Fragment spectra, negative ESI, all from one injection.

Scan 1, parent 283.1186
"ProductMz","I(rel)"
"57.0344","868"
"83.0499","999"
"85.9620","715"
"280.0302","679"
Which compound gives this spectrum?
Ion formula probably C14H19O6-. The spectrum may be mixed. Retention time: 7.0 min. Collision energy 30.
Annotated peaks: 57.0344: C3H5O- | 83.0499: C5H7O-

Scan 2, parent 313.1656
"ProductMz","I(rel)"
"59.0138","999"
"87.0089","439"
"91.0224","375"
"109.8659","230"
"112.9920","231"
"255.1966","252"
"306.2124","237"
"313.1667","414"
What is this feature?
Ion formula probably C16H25O6-. This scan alone may not settle the call. The spectrum may be mixed. Retention time: 7.0 min. Collision energy 30.
Annotated peaks: 59.0138: C2H3O2- | 87.0089: C3H3O3- | 313.1667: precursor

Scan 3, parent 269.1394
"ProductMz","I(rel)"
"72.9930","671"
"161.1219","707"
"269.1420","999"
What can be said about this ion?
The ion is C14H21O5-. This scan alone may not settle the call. The spectrum may be mixed. Retention time: 7.0 min. Collision energy 30.

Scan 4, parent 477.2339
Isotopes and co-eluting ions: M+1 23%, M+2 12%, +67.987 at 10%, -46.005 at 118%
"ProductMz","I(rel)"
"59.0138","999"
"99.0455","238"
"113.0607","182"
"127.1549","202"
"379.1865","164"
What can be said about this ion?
The ion is C22H37O11-. This scan alone may not settle the call. Retention time: 7.0 min. Collision energy 30.
Annotated peaks: 59.0138: C2H3O2- | 99.0455: C5H7O2- | 113.0607: C6H9O2-

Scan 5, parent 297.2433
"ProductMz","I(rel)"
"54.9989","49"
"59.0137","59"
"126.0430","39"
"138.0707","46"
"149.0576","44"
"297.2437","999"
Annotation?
The ion is C18H33O3-. The spectrum may be mixed. Retention time: 7.0 min. Collision energy 30.

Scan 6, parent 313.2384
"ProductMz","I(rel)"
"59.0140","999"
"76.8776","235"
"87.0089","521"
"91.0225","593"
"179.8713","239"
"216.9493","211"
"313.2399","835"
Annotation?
Ion formula probably C18H33O4-. This scan alone may not settle the call. The spectrum may be mixed. Retention time: 7.0 min. Collision energy 30.
Annotated peaks: 59.0140: C2H3O2- | 87.0089: C3H3O3- | 313.2399: precursor

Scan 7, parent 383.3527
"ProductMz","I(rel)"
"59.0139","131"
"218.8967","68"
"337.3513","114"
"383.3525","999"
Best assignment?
Ion formula probably C24H47O3-. The spectrum may be mixed. Retention time: 7.0 min. Collision energy 30.

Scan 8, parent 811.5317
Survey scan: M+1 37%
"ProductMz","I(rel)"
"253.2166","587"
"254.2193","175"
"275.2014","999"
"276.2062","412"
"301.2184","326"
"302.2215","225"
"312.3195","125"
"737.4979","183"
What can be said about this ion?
Ion formula probably C44H77NO10P-. Likely class: Glycerophospholipids. The selected precursor is its M+1 isotope peak. Retention time: 7.0 min. Collision energy 30.

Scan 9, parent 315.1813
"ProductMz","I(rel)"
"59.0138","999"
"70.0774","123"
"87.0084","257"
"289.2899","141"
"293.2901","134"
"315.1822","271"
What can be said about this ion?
Ion formula probably C16H27O6-. The spectrum may be mixed. Retention time: 7.0 min. Collision energy 30.
Annotated peaks: 59.0138: C2H3O2- | 87.0084: C3H3O3- | 315.1822: precursor

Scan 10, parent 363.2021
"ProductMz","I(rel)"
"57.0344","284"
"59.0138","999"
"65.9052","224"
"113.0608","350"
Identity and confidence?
Ion formula probably C17H31O8-. The spectrum may be mixed. Retention time: 7.0 min. Collision energy 30.
Annotated peaks: 57.0344: C3H5O- | 59.0138: C2H3O2- | 113.0608: C6H9O2-

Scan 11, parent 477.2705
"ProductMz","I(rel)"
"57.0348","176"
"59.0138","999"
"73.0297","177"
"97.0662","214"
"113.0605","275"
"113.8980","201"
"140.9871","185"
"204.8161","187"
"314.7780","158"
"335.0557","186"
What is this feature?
Ion formula probably C23H41O10-. This scan alone may not settle the call. The spectrum may be mixed. Retention time: 7.0 min. Collision energy 30.
Annotated peaks: 57.0348: C3H5O- | 59.0138: C2H3O2- | 73.0297: C3H5O2- | 97.0662: C6H9O- | 113.0605: C6H9O2-

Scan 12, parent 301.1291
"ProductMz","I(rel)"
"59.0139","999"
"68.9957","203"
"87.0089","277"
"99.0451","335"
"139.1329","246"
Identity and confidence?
Ion formula probably C14H21O7-. The spectrum may be mixed. Retention time: 7.0 min. Collision energy 30.
Annotated peaks: 59.0139: C2H3O2- | 87.0089: C3H3O3- | 99.0451: C5H7O2-

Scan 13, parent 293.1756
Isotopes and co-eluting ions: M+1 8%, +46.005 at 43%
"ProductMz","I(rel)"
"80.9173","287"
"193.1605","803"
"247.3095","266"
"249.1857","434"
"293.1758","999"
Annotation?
C17H25O4-; most likely C17H26O4 as [M-H]-. No structure assigned. Retention time: 7.0 min. Collision energy 30.
Annotated peaks: 193.1605: C13H21O- loss of C4H4O3 | 249.1857: C16H25O2- loss of CO2 | 293.1758: precursor
Ranked candidates for C17H26O4 [M-H]-: CC(C(=O)O)C(=O)OC1(C(C)C)C2CC3CC(C2)CC1C3: 0.09 | CC(C(=O)O)C(=O)OC1(C(C)C)CC2CC1C1CCCC21: 0.03 | not listed: 0.88

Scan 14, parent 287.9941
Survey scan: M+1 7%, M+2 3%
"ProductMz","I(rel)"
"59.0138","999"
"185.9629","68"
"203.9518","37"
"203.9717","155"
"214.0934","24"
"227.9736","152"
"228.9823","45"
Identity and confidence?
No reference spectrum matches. Ranked ion formulas (unconfirmed): C8H8N3O5P2- (72% of fragment height). The first would be C8H9N3O5P2 as [M-H]-. If C8H8N3O5P2-: fragments: 227.9736 C6H4N3O3P2-, 59.0138 C2H3O2-. Precursor loses C2H4O2 to 227.9736. Retention time: 7.0 min. Collision energy 30.

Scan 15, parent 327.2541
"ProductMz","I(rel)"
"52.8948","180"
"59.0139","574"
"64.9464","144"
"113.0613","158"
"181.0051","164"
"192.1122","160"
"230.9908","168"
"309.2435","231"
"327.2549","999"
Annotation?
The ion is C19H35O4-. This scan alone may not settle the call. The spectrum may be mixed. Retention time: 7.0 min. Collision energy 30.
Annotated peaks: 59.0139: C2H3O2- | 113.0613: C6H9O2- | 309.2435: C19H33O3- loss of H2O | 327.2549: precursor

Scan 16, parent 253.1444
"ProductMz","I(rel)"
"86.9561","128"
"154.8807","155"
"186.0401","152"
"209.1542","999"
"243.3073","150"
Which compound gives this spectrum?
C14H21O4-; most likely C14H22O4 as [M-H]-. No structure assigned. The spectrum may be mixed. Retention time: 7.0 min. Collision energy 30.
Annotated peaks: 209.1542: C13H21O2- loss of CO2
Ranked candidates for C14H22O4 [M-H]-: C=C1C(=O)OC(CCCCCCCC)C1C(=O)O: 0.26 | not listed: 0.74

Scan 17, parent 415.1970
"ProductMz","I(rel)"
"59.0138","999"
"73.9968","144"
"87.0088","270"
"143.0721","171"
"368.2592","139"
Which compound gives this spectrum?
Ion formula probably C20H31O9-. The spectrum may be mixed. Retention time: 7.0 min. Collision energy 30.
Annotated peaks: 59.0138: C2H3O2- | 87.0088: C3H3O3- | 143.0721: C7H11O3-

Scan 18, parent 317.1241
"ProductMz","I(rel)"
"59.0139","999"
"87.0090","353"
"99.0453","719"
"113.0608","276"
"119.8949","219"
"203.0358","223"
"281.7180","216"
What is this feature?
Ion formula probably C14H21O8-. The spectrum may be mixed. Retention time: 7.0 min. Collision energy 30.
Annotated peaks: 59.0139: C2H3O2- | 87.0090: C3H3O3- | 99.0453: C5H7O2- | 113.0608: C6H9O2- | 203.0358: C11H7O4- loss of C3H14O4

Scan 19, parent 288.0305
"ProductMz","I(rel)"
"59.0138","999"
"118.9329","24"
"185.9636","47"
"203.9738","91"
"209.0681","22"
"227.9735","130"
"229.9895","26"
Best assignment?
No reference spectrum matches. Ranked ion formulas (unconfirmed): C11H12Cl2N3O2- (87% of fragment height). The spectrum may be mixed. Retention time: 7.0 min. Collision energy 30.

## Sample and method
Organism or sample type: Caenorhabditis elegans
Acquired on: Thermo Orbitrap ID-X Tribrid
Method: negative mode lipidomics, C18
Genotype: wild type
Medium: NGM plates with OP50, 51 mM NaCl
Time: day 1 adult
Material: whole worms (day 1 adults)
This injection: sample source: C.Elegans tissue
Dataset: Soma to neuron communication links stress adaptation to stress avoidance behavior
